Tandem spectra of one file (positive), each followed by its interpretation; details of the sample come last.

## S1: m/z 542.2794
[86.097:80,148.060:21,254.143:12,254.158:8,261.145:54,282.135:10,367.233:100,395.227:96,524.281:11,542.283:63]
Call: C24H40N5O9+; most likely C24H39N5O9 as [M+H]+. No structure assigned. Elutes at 10.7 min.
Fragment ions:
- m/z 86.097 C5H12N+
- m/z 148.060 C5H10NO4+
- m/z 254.143 C16H18N2O+•
- m/z 261.145 C11H21N2O5+
- m/z 542.283 C24H40N5O9+ precursor

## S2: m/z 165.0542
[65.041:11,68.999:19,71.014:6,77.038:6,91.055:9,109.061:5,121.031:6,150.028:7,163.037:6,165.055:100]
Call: Ion formula probably C9H9O3+. This spectrum alone may not be enough to confirm it. Elutes at 10.7 min.

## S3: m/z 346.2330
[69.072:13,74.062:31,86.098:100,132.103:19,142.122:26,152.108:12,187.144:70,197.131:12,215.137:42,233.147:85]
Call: Small ions: 152.108 C9H14NO+, 132.103 C6H14NO2+. No confident formula. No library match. Elutes at 10.7 min.

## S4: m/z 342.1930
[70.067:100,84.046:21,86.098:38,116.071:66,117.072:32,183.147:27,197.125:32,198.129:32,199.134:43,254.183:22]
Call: Small ions: 116.071 C5H10NO2+. No confident formula. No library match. Elutes at 10.6 min.

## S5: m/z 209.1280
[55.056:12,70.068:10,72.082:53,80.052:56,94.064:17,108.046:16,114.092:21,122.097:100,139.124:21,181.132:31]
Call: Ion formula probably C11H17N2O2+. This spectrum alone may not be enough to confirm it. Elutes at 10.7 min.

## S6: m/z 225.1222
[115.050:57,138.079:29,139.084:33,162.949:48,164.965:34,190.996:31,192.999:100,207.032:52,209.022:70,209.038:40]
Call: Ion formula probably C11H17N2O3+. Some main peaks are unassigned, so the spectrum may be mixed. Elutes at 10.7 min.

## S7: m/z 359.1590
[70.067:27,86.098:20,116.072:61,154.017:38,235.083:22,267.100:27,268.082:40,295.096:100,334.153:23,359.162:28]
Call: Small ions: 116.072 C5H10NO2+, 86.098 C5H12N+. No confident formula. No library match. Elutes at 10.6 min.

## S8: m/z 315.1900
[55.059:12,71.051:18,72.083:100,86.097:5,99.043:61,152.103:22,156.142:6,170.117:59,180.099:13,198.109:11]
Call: C15H27N2O5+; most likely C15H26N2O5 as [M+H]+. No structure assigned. Some main peaks are unassigned, so the spectrum may be mixed. Elutes at 10.6 min.

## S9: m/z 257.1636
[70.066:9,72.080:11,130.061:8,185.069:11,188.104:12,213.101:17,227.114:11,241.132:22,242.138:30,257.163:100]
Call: Small ions: 72.080 C4H10N+, 70.066 C4H8N+. No confident formula. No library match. Elutes at 10.6 min.

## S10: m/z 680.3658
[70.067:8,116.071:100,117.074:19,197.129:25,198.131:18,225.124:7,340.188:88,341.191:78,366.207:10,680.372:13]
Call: Ion formula C32H51N6O10+; adduct and structure open. The selected precursor is its M+1 isotope peak. Elutes at 10.6 min.

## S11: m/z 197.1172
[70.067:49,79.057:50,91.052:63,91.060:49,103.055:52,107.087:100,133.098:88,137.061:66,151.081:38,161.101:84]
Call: Small ions: 137.061 C8H9O2+. No confident formula. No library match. Elutes at 10.6 min.

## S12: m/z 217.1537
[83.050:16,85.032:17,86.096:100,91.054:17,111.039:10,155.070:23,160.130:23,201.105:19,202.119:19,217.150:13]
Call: Ion formula probably C10H21N2O3+. Elutes at 10.6 min.
Fragment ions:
- m/z 83.050 C5H7O+ (loss of C5H14N2O2)
- m/z 86.096 C5H12N+ (loss of C5H9NO3)
- m/z 91.054 C7H7+ (loss of C3H14N2O3)

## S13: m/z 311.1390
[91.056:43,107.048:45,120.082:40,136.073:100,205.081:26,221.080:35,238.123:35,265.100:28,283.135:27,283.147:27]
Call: Small ions: 120.082 C8H10N+. No confident formula. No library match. Elutes at 10.5 min.

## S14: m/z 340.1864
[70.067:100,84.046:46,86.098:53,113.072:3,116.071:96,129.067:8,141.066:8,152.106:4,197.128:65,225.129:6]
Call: Ion formula C16H26N3O5+; adduct and structure open. Elutes at 10.6 min.
Fragment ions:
- m/z 84.046 C4H6NO+
- m/z 116.071 C5H10NO2+
- m/z 141.066 C6H9N2O2+ (loss of C10H17NO3)
- m/z 197.128 C10H17N2O2+ (loss of C6H9NO3)

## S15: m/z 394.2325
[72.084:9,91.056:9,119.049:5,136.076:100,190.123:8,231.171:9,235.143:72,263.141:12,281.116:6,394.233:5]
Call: Tentatively Tyr-Val-Ile, CCC(C)C(NC(=O)C(NC(=O)C(N)Cc1ccc(O)cc1)C(C)C)C(=O)O or a related isomer (C20H31N3O5, [M+H]+). Elutes at 10.7 min.
Chance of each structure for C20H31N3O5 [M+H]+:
- 0.11 Tyr-Val-Leu, CC(C)CC(NC(=O)C(NC(=O)C(N)Cc1ccc(O)cc1)C(C)C)C(=O)O
- 0.07 Tyr-Val-Ile, CCC(C)C(NC(=O)C(NC(=O)C(N)Cc1ccc(O)cc1)C(C)C)C(=O)O
- 0.82 not listed
Fragment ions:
- m/z 119.049 C8H7O+
- m/z 136.076 C8H10NO+
- m/z 190.123 C12H16NO+
- m/z 231.171 C11H23N2O3+ (loss of C9H9NO2)
- m/z 235.143 C13H19N2O2+ (loss of C7H13NO3)
- m/z 394.233 C20H32N3O5+ precursor

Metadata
Source given for the study: vinegar
Acquired on: Agilent 5977B,  TripleTOF5600
Material: commercial vinegar
Data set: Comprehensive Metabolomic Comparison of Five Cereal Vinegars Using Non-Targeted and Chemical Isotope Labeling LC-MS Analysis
Tags: GC-MS, LC-MS
